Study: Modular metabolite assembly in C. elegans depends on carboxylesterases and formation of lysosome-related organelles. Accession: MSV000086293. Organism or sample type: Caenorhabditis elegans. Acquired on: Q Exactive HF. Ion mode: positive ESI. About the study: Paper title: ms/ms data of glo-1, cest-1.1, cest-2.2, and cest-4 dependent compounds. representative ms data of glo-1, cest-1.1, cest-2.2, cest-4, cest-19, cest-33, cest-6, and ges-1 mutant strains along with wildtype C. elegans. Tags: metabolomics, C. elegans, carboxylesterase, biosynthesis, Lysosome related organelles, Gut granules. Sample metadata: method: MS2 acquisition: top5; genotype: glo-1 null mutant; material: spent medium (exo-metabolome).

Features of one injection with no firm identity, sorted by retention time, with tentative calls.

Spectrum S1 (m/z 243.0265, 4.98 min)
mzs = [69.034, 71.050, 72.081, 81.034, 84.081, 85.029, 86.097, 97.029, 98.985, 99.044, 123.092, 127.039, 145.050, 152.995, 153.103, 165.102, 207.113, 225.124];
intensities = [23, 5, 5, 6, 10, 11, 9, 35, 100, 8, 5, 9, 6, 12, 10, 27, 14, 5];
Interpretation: Low-mass fragments fit 99.044 C5H7O2+, 97.029 C5H5O2+, 85.029 C4H5O2+, 81.034 C5H5O+, 69.034 C4H5O+. No confident formula. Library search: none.

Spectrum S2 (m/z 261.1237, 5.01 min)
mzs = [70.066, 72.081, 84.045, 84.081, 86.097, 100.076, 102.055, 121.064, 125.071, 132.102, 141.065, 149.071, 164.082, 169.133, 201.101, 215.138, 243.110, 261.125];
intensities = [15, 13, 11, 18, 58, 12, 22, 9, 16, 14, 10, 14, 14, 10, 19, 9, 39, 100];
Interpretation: Best ion formula, uncertain: C14H17N2O3+.
Peak formulas, by exact mass: 70.066 = C4H8N+ (C10H9NO3 lost); 72.081 = C4H10N+ (C10H7NO3 lost); 84.045 = C4H6NO+ (C10H11NO2 lost); 84.081 = C5H10N+ (C9H7NO3 lost); 86.097 = C5H12N+ (C9H5NO3 lost); 100.076 = C5H10NO+ (C9H7NO2 lost); 102.055 = C4H8NO2+ (C10H9NO lost); 121.064 = C8H9O+ (C6H8N2O2 lost); 125.071 = C6H9N2O+ (C8H8O2 lost); 141.065 = C6H9N2O2+ (C8H8O lost); 149.071 = C8H9N2O+ (C6H8O2 lost); 261.125 = precursor

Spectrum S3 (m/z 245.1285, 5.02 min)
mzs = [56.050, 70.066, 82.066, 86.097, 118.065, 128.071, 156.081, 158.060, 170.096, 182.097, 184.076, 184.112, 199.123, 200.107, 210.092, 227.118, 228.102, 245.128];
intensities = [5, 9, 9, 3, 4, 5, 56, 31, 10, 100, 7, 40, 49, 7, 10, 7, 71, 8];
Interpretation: Likely formula C14H16N2O2 ([M+H]+, ion C14H17N2O2+).
Peak formulas, by exact mass: 56.050 = C3H6N+ (C11H11NO2 lost); 70.066 = C4H8N+ (C10H9NO2 lost); 82.066 = C5H8N+ (C9H9NO2 lost); 118.065 = C8H8N+ (C6H9NO2 lost); 128.071 = C6H10NO2+ (C8H7N lost); 156.081 = C11H10N+ (C3H7NO2 lost); 158.060 = C10H8NO+ (C4H9NO lost); 170.096 = C12H12N+ (C2H5NO2 lost); 182.097 = C13H12N+ (CH5NO2 lost); 184.076 = C12H10NO+ (C2H7NO lost); 184.112 = C13H14N+ (CH3NO2 lost); 199.123 = C13H15N2+ (CH2O2 lost); 200.107 = C13H14NO+ (CH3NO lost); 210.092 = C14H12NO+ (H2O + NH3 lost); 227.118 = C14H15N2O+ (H2O lost); 228.102 = C14H14NO2+ (NH3 lost); 245.128 = precursor
Ranked candidates for C14H16N2O2 [M+H]+: 6-(1H-indol-3-yl)piperidine-2-carboxylic acid, O=C(O)C1CCCC(c2c[nH]c3ccccc23)N1 (0.44); 6-(1H-indol-2-yl)piperidine-2-carboxylic acid, O=C(O)C1CCCC(c2cc3ccccc3[nH]2)N1 (0.07); 2-amino-2-[1-(1H-indol-3-ylmethyl)cyclopropyl]acetic acid, NC(C(=O)O)C1(Cc2c[nH]c3ccccc23)CC1 (0.07); other (0.42)

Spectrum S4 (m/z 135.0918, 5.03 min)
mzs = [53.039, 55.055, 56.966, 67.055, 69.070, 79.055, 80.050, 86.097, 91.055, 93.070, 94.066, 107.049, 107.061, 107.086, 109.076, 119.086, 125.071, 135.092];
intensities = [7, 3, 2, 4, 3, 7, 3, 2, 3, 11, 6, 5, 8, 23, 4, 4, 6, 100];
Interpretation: Ion formula C8H11N2+; adduct and structure open.
Peak formulas, by exact mass: 53.039 = C4H5+ (C4H6N2 lost); 55.055 = C4H7+ (C4H4N2 lost); 67.055 = C5H7+ (C3H4N2 lost); 69.070 = C5H9+ (C3H2N2 lost); 79.055 = C6H7+ (C2H4N2 lost); 80.050 = C5H6N+ (C3H5N lost); 91.055 = C7H7+ (CH4N2 lost); 93.070 = C7H9+ (CH2N2 lost); 94.066 = C6H8N+ (C2H3N lost); 107.061 = C6H7N2+ (C2H4 lost); 109.076 = C6H9N2+ (C2H2 lost); 135.092 = precursor

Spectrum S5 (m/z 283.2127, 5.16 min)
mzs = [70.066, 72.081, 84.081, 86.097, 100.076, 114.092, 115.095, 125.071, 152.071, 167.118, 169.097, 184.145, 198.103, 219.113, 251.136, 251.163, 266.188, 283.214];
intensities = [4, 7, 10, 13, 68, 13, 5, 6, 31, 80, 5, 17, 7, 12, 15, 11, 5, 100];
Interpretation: Likely formula C14H26N4O2 ([M+H]+, ion C14H27N4O2+).
Peak formulas, by exact mass: 70.066 = C4H8N+; 72.081 = C4H10N+; 84.081 = C5H10N+ (C9H17N3O2 lost); 86.097 = C5H12N+ (C9H15N3O2 lost); 100.076 = C5H10NO+ (C9H17N3O lost); 114.092 = C6H12NO+ (C8H15N3O lost); 125.071 = C6H9N2O+ (C8H18N2O lost); 152.071 = C8H10NO2+ (C6H17N3 lost); 167.118 = C9H15N2O+ (C5H12N2O lost); 169.097 = C8H13N2O2+ (C6H14N2 lost); 184.145 = C9H18N3O+ (C5H9NO lost); 251.163 = C13H21N3O2+•; 266.188 = C14H24N3O2+ (NH3 lost); 283.214 = precursor

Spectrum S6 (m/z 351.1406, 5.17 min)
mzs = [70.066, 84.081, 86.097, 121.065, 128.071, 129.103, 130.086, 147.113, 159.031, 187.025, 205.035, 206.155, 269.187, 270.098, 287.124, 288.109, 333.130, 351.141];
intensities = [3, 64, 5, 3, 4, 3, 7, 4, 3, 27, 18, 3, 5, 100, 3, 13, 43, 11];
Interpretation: Likely formula C14H26N2O4S2 ([M+H]+, ion C14H27N2O4S2+).

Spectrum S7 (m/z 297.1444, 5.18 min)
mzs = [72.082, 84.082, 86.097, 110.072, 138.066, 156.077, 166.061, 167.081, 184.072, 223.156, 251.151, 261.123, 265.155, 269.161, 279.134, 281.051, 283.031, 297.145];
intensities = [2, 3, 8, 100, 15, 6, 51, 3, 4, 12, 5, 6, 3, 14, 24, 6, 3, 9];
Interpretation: Best ion formula, uncertain: C14H21N2O5+. This scan alone may not settle the call.

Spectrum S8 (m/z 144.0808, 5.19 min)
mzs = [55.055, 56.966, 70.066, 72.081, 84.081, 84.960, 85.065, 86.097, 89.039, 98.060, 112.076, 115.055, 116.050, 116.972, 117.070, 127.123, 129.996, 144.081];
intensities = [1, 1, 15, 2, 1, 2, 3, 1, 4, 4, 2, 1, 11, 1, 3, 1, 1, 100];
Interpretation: Ion formula C10H10N+; adduct and structure open.

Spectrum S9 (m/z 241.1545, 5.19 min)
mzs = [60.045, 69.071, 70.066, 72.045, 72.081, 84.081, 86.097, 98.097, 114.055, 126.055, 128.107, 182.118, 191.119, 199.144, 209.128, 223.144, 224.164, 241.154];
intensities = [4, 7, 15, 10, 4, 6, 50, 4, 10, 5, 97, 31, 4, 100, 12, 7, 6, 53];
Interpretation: Likely formula C12H20N2O3 ([M+H]+, ion C12H21N2O3+).
Peak formulas, by exact mass: 69.071 = C5H9+ (C7H12N2O3 lost); 70.066 = C4H8N+ (C8H13NO3 lost); 72.045 = C3H6NO+ (C9H15NO2 lost); 72.081 = C4H10N+ (C8H11NO3 lost); 84.081 = C5H10N+ (C7H11NO3 lost); 86.097 = C5H12N+ (C7H9NO3 lost); 114.055 = C5H8NO2+ (C7H13NO lost); 126.055 = C6H8NO2+ (C6H13NO lost); 128.107 = C7H14NO+ (C5H7NO2 lost); 182.118 = C10H16NO2+ (C2H5NO lost); 191.119 = C11H15N2O+ (CH6O2 lost); 199.144 = C10H19N2O2+ (C2H2O lost); 241.154 = precursor

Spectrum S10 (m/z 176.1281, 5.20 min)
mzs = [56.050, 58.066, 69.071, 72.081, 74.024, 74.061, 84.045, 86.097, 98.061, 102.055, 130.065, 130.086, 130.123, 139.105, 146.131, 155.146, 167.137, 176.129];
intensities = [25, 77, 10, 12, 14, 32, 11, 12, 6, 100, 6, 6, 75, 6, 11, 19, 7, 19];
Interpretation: [M+H]+ of C8H17NO3; best candidate, uncertain: 2-amino-4-butoxybutanoic acid, CCCCOCCC(N)C(=O)O. Likely class: Carboxylic acids and derivatives.
Peak formulas, by exact mass: 56.050 = C3H6N+ (C5H12O3 lost); 58.066 = C3H8N+ (C5H10O3 lost); 69.071 = C5H9+ (C3H9NO3 lost); 72.081 = C4H10N+ (C4H8O3 lost); 74.024 = C2H4NO2+ (C6H14O lost); 74.061 = C3H8NO+ (C5H10O2 lost); 84.045 = C4H6NO+ (C4H12O2 lost); 86.097 = C5H12N+ (C3H6O3 lost); 98.061 = C5H8NO+ (C3H10O2 lost); 102.055 = C4H8NO2+ (C4H10O lost); 130.086 = C6H12NO2+ (C2H6O lost); 130.123 = C7H16NO+ (CH2O2 lost); 176.129 = precursor
Ranked candidates for C8H17NO3 [M+H]+: 2-amino-4-butoxybutanoic acid, CCCCOCCC(N)C(=O)O (0.52); other (0.48)

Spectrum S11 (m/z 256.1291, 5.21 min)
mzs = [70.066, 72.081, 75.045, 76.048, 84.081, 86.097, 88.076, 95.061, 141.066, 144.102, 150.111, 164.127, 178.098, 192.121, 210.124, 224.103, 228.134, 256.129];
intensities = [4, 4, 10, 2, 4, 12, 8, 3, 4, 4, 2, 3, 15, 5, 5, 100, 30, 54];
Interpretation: Likely formula C11H17N3O4 ([M+H]+, ion C11H18N3O4+).
Peak formulas, by exact mass: 75.045 = C3H7O2+ (C8H11N3O2 lost); 84.081 = C5H10N+ (C6H8N2O4 lost); 86.097 = C5H12N+ (C6H6N2O4 lost); 88.076 = C4H10NO+ (C7H8N2O3 lost); 141.066 = C6H9N2O2+ (C5H9NO2 lost); 178.098 = C9H12N3O+ (C2H6O3 lost); 210.124 = C10H16N3O2+ (CH2O2 lost); 224.103 = C10H14N3O3+ (CH4O lost); 228.134 = C10H18N3O3+ (CO lost); 256.129 = precursor

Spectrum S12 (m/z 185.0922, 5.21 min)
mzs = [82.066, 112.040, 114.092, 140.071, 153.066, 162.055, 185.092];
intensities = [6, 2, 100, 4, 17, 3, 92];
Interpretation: Likely formula C8H12N2O3 ([M+H]+, ion C8H13N2O3+).
Peak formulas, by exact mass: 82.066 = C5H8N+ (C3H5NO3 lost); 114.092 = C6H12NO+ (C2HNO2 lost); 153.066 = C7H9N2O2+ (CH4O lost); 185.092 = precursor

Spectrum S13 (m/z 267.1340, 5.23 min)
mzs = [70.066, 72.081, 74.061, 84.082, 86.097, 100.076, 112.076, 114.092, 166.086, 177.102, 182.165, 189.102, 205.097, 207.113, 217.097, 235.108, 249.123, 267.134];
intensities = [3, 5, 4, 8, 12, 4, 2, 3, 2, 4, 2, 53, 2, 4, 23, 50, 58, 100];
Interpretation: Likely formula C13H18N2O4 ([M+H]+, ion C13H19N2O4+).
Peak formulas, by exact mass: 70.066 = C4H8N+ (C9H11NO4 lost); 72.081 = C4H10N+ (C9H9NO4 lost); 74.061 = C3H8NO+ (C10H11NO3 lost); 84.082 = C5H10N+ (C8H9NO4 lost); 86.097 = C5H12N+ (C8H7NO4 lost); 100.076 = C5H10NO+ (C8H9NO3 lost); 114.092 = C6H12NO+ (C7H7NO3 lost); 166.086 = C9H12NO2+ (C4H7NO2 lost); 177.102 = C10H13N2O+ (C3H6O3 lost); 189.102 = C11H13N2O+ (C2H6O3 lost); 207.113 = C11H15N2O2+ (C2H4O2 lost); 217.097 = C12H13N2O2+ (CH6O2 lost); 235.108 = C12H15N2O3+ (CH4O lost); 249.123 = C13H17N2O3+ (H2O lost); 267.134 = precursor

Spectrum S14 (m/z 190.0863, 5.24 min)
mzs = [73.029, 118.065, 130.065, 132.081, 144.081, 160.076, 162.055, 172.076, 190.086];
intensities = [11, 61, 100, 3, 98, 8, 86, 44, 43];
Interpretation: Likely formula C11H11NO2 ([M+H]+, ion C11H12NO2+). Likely class: Indoles and derivatives.
Peak formulas, by exact mass: 73.029 = C3H5O2+ (C8H7N lost); 118.065 = C8H8N+ (C3H4O2 lost); 130.065 = C9H8N+ (C2H4O2 lost); 144.081 = C10H10N+ (CH2O2 lost); 160.076 = C10H10NO+ (CH2O lost); 162.055 = C9H8NO2+ (C2H4 lost); 172.076 = C11H10NO+ (H2O lost); 190.086 = precursor
Ranked candidates for C11H11NO2 [M+H]+: 2-hydroxy-3-(1H-indol-3-yl)propanal, O=CC(O)Cc1c[nH]c2ccccc12 (0.16); 2-hydroxy-3-(1H-indol-2-yl)propanal, O=CC(O)Cc1cc2ccccc2[nH]1 (0.05); other (0.79)

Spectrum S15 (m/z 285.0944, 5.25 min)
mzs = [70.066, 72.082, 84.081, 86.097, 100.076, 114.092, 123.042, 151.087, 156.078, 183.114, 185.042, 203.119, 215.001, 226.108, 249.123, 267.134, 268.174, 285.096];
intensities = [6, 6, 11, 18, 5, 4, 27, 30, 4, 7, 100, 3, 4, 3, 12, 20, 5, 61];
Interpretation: Mass differences fit C6H10O5 to 123.042. Ranked ion formulas (unconfirmed): C9H13N6O5+ (63% of fragment height). Top candidate: [M+H]+ of C9H12N6O5. Under C9H13N6O5+: main product ions: 114.092 C6H12NO+, 100.076 C5H10NO+, 84.081 C5H10N+, 72.082 C4H10N+, 70.066 C4H8N+. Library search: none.
